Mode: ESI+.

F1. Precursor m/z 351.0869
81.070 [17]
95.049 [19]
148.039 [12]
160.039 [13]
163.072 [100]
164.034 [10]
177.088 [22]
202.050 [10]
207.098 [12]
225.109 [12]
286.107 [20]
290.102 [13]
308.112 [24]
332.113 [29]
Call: Likely metal adduct ion. Confidence 0.54. Retention time: 3.0 min.

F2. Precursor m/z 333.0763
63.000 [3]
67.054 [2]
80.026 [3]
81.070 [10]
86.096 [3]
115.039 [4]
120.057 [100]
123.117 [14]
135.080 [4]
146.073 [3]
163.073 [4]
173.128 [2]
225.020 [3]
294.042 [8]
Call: Best ion formula, uncertain: C20H13O5+. The call may need more than this one scan. Retention time: 3.0 min.

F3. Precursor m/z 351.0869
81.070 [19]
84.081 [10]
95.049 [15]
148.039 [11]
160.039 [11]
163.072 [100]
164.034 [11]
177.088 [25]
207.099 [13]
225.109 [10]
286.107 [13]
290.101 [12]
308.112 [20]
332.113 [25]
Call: Likely metal adduct ion. Confidence 0.54. Retention time: 3.0 min.

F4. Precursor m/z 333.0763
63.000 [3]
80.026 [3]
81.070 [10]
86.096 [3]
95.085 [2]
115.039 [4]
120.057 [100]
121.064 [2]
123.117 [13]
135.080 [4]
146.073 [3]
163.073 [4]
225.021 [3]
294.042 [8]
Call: Best ion formula, uncertain: C20H13O5+. The call may need more than this one scan. Retention time: 3.0 min.

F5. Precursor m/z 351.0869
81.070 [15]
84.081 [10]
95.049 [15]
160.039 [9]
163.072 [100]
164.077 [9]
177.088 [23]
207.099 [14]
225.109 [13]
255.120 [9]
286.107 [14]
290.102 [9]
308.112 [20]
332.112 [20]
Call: Best ion formula, uncertain: C20H15O6+. This scan alone may not settle the call. Much of the strong signal is not assigned to this ion. Retention time: 3.0 min.

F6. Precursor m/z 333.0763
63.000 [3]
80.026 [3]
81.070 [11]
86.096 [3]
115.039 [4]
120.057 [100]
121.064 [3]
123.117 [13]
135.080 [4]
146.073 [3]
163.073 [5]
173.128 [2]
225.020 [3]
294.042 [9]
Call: Best ion formula, uncertain: C20H13O5+. The call may need more than this one scan. Retention time: 3.0 min.

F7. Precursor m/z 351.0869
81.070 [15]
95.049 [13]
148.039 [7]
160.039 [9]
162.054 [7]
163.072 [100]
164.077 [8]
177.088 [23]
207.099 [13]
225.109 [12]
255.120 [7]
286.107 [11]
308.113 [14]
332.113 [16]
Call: Best ion formula, uncertain: C20H15O6+. This scan alone may not settle the call. Much of the strong signal is not assigned to this ion. Retention time: 3.0 min.

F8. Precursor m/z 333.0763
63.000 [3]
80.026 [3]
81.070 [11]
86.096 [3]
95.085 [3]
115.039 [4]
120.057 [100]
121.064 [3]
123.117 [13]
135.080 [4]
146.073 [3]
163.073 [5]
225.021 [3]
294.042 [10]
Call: Best ion formula, uncertain: C20H13O5+. The call may need more than this one scan. Retention time: 3.0 min.

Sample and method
MS platform: Q Exactive
Preparation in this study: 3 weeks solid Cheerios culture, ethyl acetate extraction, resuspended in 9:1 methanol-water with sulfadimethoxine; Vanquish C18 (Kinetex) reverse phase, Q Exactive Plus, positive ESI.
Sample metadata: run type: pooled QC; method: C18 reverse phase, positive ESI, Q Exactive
Title: Chemical and Genetic Fungal Diversity
